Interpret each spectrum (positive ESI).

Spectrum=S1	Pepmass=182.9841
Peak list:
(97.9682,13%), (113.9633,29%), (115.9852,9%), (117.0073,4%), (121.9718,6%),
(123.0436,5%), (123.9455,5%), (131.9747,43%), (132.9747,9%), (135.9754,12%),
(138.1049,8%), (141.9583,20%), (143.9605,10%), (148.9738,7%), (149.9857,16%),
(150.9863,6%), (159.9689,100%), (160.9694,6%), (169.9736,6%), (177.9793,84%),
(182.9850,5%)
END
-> Likely inorganic or metal-containing ion. Observed at 1.1 min.

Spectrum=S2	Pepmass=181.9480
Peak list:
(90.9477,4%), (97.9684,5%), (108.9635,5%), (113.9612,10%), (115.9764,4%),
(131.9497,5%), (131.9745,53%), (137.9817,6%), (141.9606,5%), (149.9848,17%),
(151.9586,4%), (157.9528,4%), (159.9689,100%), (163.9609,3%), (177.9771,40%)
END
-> Likely inorganic or metal-containing ion. Observed at 1.5 min.

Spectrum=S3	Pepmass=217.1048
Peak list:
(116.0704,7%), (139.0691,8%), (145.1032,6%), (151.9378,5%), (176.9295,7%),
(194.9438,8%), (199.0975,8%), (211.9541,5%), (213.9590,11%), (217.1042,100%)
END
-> Tentative composition C6H13N6O3+. Observed at 2.4 min.

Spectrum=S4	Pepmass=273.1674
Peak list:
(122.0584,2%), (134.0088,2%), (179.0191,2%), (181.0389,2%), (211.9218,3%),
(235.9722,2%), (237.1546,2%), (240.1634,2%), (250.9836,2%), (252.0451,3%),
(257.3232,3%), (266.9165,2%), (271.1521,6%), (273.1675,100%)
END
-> Tentative composition C12H26NaO5+. This scan alone may not settle the call. Observed at 2.9 min.

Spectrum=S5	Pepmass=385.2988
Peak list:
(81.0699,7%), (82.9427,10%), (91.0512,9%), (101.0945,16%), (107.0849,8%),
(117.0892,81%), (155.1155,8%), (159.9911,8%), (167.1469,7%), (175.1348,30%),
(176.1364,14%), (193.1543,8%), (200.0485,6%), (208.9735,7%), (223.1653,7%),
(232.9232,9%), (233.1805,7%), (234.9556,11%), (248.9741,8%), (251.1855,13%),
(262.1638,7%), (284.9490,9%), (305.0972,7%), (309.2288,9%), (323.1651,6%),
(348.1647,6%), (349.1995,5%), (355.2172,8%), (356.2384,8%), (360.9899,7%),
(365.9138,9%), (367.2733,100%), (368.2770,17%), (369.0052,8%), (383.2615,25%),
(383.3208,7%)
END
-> Small ions: 107.0849 C8H11+, 81.0699 C6H9+. No formula scored well. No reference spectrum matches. Observed at 3.7 min.

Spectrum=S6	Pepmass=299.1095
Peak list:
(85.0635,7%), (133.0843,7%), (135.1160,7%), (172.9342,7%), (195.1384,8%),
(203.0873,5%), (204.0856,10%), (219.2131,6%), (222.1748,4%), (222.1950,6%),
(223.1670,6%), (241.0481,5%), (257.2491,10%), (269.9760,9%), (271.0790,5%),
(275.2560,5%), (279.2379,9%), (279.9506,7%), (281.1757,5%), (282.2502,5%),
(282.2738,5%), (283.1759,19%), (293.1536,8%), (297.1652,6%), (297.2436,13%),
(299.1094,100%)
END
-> Precursor loses C2H4 to 271.0790. Small ions: 135.1160 C10H15+. No formula scored well. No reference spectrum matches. Observed at 3.8 min.

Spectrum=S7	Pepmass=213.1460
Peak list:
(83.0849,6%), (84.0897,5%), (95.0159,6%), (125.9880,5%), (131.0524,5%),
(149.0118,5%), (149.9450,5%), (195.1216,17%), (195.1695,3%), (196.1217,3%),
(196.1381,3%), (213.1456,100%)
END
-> Tentative composition C10H22NaO3+. Another ion of the same compound would help confirm this. Observed at 3.9 min.

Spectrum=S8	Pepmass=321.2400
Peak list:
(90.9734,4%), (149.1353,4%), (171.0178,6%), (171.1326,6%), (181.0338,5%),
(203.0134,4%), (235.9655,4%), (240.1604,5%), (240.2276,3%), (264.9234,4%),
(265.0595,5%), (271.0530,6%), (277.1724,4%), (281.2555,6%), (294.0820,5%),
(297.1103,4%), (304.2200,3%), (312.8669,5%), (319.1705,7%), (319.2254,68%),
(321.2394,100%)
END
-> Tentative composition C20H33O3+. This scan alone may not settle the call. Observed at 4.0 min.

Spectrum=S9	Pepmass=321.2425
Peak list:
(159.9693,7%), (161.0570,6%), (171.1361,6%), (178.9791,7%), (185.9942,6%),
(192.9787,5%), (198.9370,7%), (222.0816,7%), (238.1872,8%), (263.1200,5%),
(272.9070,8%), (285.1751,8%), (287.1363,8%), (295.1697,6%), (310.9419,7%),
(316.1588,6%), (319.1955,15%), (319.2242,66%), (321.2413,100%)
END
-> Composition C20H33O3+; not identified further. Observed at 4.1 min.

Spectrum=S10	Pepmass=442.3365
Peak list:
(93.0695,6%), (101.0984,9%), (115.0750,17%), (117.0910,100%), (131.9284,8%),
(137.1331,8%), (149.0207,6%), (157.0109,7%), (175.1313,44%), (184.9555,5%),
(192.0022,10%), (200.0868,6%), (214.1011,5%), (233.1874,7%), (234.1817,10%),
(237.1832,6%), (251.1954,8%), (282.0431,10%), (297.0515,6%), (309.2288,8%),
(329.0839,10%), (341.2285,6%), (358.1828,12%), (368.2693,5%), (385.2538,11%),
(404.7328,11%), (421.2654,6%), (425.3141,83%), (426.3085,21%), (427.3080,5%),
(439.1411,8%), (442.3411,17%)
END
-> Tentative composition C21H48NO8+. This scan alone may not settle the call. Observed at 4.1 min.

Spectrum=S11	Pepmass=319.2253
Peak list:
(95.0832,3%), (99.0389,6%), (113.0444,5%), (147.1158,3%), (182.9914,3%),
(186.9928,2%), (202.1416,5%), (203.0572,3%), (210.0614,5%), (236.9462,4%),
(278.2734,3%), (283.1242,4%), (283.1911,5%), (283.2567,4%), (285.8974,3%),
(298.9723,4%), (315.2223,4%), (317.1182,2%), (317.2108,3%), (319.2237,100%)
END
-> Tentative composition C20H31O3+. This scan alone may not settle the call. Observed at 4.1 min.

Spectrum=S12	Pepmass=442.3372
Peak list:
(77.0606,6%), (99.0785,7%), (101.0951,6%) <C6H13O+>, (109.0984,7%), (117.0903,77%) <C6H13O2+>,
(119.1032,5%), (119.1445,5%), (129.1060,4%), (135.1031,6%), (147.0755,6%),
(153.0548,4%) <C8H9O3+>, (167.0791,6%), (175.1325,42%) <C9H19O3+>, (176.1479,6%), (184.9950,6%),
(227.0583,6%), (233.1756,54%) <C12H25O4+>, (234.1697,5%) <C11H24NO4+>, (251.1830,6%), (271.1323,4%),
(278.1329,6%), (280.0866,8%), (291.2214,6%), (292.2104,8%), (309.2188,7%),
(349.2585,5%) <C18H37O6+>, (381.4557,7%), (396.1996,5%), (398.9699,9%), (415.6773,8%),
(419.8147,7%), (425.2574,7%), (425.3088,100%) <C21H45O8+>, (426.3176,48%), (427.3161,5%),
(442.3402,6%) <precursor>
END
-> [M+NH4]+ of C21H44O8; a weak lead is PPG (7), CC(O)COC(C)COC(C)COC(C)COC(C)COC(C)COC(C)CO or something close to it. Observed at 4.1 min.
Ranked candidates for C21H44O8 [M+NH4]+: PPG (7), CC(O)COC(C)COC(C)COC(C)COC(C)COC(C)COC(C)CO 22%; OCCCOCCCOCCCOCCCOCCCOCCCOCCCO 10%; CC(O)COCC(C)OCC(C)OCC(C)OCC(C)OCC(C)OCC(C)O 5%; other 63%

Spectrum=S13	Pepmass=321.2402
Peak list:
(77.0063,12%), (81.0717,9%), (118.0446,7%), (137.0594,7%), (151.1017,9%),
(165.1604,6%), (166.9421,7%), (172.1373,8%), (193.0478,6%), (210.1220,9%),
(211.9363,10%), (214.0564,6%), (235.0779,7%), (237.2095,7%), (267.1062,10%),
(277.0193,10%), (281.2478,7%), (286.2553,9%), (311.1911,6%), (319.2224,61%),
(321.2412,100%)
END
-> Tentative composition C20H33O3+. This scan alone may not settle the call. Observed at 4.1 min.

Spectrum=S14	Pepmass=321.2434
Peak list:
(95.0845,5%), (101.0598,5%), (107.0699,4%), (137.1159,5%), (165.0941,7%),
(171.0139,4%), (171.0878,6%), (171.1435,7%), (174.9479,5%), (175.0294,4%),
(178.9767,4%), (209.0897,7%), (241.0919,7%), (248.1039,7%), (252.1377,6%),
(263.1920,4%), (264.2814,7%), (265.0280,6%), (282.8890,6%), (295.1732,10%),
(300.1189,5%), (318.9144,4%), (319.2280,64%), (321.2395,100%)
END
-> Tentative composition C20H33O3+. Observed at 4.2 min.

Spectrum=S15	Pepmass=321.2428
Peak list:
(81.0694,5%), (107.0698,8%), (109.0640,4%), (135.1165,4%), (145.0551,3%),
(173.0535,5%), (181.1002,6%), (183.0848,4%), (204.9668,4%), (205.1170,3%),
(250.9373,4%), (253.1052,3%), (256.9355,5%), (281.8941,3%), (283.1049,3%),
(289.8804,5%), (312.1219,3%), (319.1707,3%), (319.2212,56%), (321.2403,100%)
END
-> Tentative composition C20H33O3+. This scan alone may not settle the call. Observed at 4.2 min.

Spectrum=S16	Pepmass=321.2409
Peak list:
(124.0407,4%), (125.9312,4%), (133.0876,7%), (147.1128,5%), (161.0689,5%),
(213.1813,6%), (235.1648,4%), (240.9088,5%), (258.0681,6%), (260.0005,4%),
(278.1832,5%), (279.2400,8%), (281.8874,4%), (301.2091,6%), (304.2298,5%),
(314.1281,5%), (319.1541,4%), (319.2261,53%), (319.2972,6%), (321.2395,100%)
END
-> Tentative composition C20H33O3+. This scan alone may not settle the call. Observed at 4.2 min.

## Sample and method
Acquired on: maXis
Study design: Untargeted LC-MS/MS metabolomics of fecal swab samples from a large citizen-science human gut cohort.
Sample: run type: blank
Data set: AmericanGut3K dataset
MassIVE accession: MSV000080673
